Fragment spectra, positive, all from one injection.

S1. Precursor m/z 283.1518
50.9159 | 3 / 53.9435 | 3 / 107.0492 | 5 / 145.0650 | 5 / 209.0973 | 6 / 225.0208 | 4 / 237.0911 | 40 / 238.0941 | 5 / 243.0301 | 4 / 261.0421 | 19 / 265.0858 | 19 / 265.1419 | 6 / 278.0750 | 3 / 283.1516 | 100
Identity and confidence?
Mass differences fit H2O to 265.1419. No confident formula. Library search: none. tR 3.1 min.

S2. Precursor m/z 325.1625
97.0652 | 3 C6H9O+ / 121.1013 | 2 C9H13+ / 125.0206 | 3 C4H6NaO3+ / 133.1021 | 2 C10H13+ / 249.0431 | 5 / 302.0238 | 3 / 325.1622 | 100 C15H26NaO6+ (precursor)
What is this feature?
Ion formula probably C15H26NaO6+. A better scan would help confirm this. Estimated probability 0.78. tR 3.4 min.

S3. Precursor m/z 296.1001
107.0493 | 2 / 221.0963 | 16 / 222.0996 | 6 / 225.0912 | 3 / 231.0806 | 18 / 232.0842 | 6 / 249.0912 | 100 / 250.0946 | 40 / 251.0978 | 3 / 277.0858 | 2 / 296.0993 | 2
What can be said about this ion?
Ion formula probably C18H15O4+. What was isolated is the M+1 isotope of that ion. Estimated probability 0.63. tR 3.3 min.

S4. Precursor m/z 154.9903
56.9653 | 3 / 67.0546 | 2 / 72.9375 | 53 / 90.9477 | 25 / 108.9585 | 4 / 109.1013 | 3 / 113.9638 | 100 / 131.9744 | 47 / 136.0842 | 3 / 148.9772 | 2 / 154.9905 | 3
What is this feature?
Likely inorganic or metal-containing ion. Estimated probability 0.80. tR 3.1 min.

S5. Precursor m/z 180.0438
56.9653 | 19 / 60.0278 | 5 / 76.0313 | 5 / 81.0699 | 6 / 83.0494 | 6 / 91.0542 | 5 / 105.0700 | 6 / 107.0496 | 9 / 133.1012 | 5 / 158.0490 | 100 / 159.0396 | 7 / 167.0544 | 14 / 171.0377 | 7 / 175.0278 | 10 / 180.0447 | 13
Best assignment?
Ion formula probably C12H6NO+. May be an in-source fragment. Much of the strong signal is not assigned to this ion. tR 3.3 min.

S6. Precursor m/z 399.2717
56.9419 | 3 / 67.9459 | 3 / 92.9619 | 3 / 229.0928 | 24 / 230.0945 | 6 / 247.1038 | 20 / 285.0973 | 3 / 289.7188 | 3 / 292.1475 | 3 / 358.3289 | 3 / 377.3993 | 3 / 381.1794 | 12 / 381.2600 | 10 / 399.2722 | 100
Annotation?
Ion formula probably C20H40NaO6+. tR 3.2 min.

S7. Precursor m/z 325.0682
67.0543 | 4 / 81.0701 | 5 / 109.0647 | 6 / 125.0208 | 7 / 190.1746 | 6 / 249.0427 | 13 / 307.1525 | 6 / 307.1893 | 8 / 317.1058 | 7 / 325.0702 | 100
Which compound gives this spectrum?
Ion formula probably C16H14NaO6+. A better scan would help confirm this. tR 3.4 min.

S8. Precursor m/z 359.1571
62.9434 | 5 / 137.0570 | 5 C6H10NaO2+ / 166.8213 | 6 / 171.0657 | 6 C8H11O4+ / 204.0636 | 24 C9H11NNaO3+ / 206.0431 | 8 C8H9NNaO4+ / 267.8732 | 7 / 336.7329 | 6 / 347.9015 | 6 / 359.1573 | 100 C17H24N2NaO5+ (precursor)
Which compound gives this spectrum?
Ion formula probably C17H24N2NaO5+. A better scan would help confirm this. Estimated probability 0.68. tR 3.2 min.

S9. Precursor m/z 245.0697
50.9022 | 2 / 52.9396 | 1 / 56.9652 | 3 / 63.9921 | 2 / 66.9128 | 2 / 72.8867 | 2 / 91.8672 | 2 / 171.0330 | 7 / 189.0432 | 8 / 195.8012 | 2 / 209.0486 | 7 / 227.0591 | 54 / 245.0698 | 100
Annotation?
Likely metal adduct ion. Estimated probability 0.92. tR 3.2 min.

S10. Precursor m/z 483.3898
72.0811 | 6 C4H10N+ / 86.0965 | 34 C5H12N+ / 91.8665 | 8 / 114.0915 | 27 C6H12NO+ / 199.1807 | 30 C11H23N2O+ / 216.2071 | 40 C11H26N3O+ / 299.9032 | 9 / 437.2823 | 9 / 465.3779 | 35 / 483.3904 | 100 C26H51N4O4+ (precursor)
What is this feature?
Likely formula C26H50N4O4 ([M+H]+, ion C26H51N4O4+). Estimated probability 0.72. tR 3.3 min.

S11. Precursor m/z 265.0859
55.0548 | 3 / 75.9135 | 2 / 120.0751 | 3 / 126.8793 | 4 / 219.0799 | 8 C16H11O+ / 234.7330 | 3 / 237.0916 | 18 C16H13O2+ / 247.0510 | 5 / 247.0756 | 100 C17H11O2+ / 247.1010 | 6 / 247.1315 | 4 / 248.0791 | 11 / 254.0890 | 3 / 265.0845 | 47 C17H13O3+ (precursor)
Annotation?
Likely formula C17H12O3 ([M+H]+, ion C17H13O3+). A better scan would help confirm this. Estimated probability 0.75. tR 3.2 min.

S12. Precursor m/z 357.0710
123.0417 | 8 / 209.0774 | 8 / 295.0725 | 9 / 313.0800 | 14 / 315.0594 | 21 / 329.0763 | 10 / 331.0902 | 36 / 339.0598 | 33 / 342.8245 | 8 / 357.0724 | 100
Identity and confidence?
Mass differences fit H2O to 339.0598, CO to 329.0763. No confident formula. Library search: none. tR 3.3 min.

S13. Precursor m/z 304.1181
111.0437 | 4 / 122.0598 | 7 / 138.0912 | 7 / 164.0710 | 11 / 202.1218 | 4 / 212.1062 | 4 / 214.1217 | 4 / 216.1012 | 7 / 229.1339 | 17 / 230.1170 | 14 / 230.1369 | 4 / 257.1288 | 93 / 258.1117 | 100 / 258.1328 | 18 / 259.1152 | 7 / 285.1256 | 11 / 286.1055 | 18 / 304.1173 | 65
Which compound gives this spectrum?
Mass differences fit CH2O2 to 258.1117, C2H2O3 to 230.1170. Small ions: 138.0912 C8H12NO+, 122.0598 C7H8NO+. No confident formula. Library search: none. tR 3.3 min.

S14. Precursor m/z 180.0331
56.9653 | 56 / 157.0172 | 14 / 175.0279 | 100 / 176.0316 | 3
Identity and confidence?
Likely calcium adduct ion: CaC7H10NO2+. Estimated probability 0.60. tR 3.2 min.

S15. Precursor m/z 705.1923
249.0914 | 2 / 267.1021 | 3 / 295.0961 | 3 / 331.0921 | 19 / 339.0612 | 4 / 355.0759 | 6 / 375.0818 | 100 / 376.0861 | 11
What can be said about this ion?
Tentative formulas, best first: C35H33N2O14+ 0.13. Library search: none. tR 3.4 min.

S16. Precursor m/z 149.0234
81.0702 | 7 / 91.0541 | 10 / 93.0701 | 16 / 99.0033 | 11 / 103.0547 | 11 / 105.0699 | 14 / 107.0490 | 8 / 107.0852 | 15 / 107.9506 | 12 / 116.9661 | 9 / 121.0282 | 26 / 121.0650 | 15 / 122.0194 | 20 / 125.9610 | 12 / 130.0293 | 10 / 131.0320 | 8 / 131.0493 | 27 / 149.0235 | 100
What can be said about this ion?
Ion formula probably C8H5O3+. A better scan would help confirm this. tR 3.3 min.

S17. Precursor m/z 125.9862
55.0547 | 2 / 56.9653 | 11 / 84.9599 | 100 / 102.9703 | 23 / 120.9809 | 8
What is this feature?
Likely calcium adduct ion: CaC3H4NO2+. Estimated probability 0.65. tR 3.4 min.

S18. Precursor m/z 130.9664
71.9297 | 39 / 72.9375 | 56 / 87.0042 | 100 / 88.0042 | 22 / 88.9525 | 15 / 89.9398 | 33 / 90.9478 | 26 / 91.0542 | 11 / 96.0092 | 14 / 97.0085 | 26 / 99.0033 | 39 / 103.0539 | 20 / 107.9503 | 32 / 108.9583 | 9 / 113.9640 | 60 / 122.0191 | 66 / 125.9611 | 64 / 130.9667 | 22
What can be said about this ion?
Likely iron adduct ion: FeC2H5NO2+. Estimated probability 0.97. tR 3.3 min.

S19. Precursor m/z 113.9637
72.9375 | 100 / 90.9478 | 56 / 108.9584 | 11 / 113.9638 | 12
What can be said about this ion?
Likely iron adduct ion: FeC2H4NO+. Estimated probability 0.97. tR 3.4 min.

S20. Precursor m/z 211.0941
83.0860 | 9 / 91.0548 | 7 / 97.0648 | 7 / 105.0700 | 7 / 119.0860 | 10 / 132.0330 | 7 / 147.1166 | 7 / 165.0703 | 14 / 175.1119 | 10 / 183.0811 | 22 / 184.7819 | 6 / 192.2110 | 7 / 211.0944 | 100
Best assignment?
Ion formula C9H16NaO4+; adduct and structure open. A better scan would help confirm this. tR 3.1 min.

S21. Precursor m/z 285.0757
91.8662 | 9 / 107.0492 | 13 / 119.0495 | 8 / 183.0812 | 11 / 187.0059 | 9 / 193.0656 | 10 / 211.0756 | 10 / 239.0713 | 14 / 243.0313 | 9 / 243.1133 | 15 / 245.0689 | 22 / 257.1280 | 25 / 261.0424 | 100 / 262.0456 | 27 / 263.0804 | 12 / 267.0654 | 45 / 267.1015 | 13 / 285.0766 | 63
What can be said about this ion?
Ion formula C16H13O5+; adduct and structure open. A better scan would help confirm this. tR 3.2 min.

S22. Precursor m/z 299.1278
107.0492 | 21 C7H7O+ (*Cc1cccc(O)c1) / 119.0491 | 21 C8H7O+ / 133.0648 | 17 C9H9O+ / 147.0443 | 59 C9H7O2+ / 225.0906 | 26 C15H13O2+ / 237.0912 | 12 C16H13O2+ / 239.0693 | 11 / 239.1066 | 31 C16H15O2+ / 245.0961 | 15 C18H13O+ / 248.0833 | 12 C17H12O2+• / 253.0862 | 54 C16H13O3+ / 253.1224 | 11 C17H17O2+ / 257.0818 | 11 C15H13O4+ / 263.1068 | 44 C18H15O2+ / 271.0962 | 14 C16H15O4+ / 281.1173 | 100 C18H17O3+ / 282.1221 | 10 / 299.1284 | 55 C18H19O4+ (precursor)
Which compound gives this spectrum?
[M+H]+ of C18H18O4, probably Enterolactone, O=C1OCC(Cc2cccc(O)c2)C1Cc1cccc(O)c1. Estimated probability 0.73. tR 3.3 min.
Candidates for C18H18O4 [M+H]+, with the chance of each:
  Enterolactone, O=C1OCC(Cc2cccc(O)c2)C1Cc1cccc(O)c1, p=73%
  not listed, p=27%

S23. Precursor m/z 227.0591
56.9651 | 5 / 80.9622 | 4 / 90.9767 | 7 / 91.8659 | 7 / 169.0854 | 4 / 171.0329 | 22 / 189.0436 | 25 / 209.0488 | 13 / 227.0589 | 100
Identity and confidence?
Likely metal adduct ion. A better scan would help confirm this. Estimated probability 0.95. tR 3.2 min.

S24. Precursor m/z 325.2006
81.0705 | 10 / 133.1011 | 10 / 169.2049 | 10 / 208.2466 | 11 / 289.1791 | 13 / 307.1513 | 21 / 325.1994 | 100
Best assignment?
Ion formula C18H29O5+; adduct and structure open. A better scan would help confirm this. tR 3.3 min.

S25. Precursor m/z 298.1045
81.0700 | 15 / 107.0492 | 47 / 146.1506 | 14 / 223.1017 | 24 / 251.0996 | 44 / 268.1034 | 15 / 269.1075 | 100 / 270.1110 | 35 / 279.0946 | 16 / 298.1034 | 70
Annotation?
Small ions: 107.0492 C7H7O+, 81.0700 C6H9+. No confident formula. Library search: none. tR 3.4 min.

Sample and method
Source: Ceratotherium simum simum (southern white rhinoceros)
Mass spectrometer: Q Exactive
Material: feces
Extract: methanol-water (1:1)
Sex: female
Setting: zoo
Latitude and longitude as deposited: 32.88 N, 117.23 W
Health: healthy
Method: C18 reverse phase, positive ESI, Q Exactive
Title: SD Zoo - Rhino fecal samples 2019
Keywords: Rhino, fecal
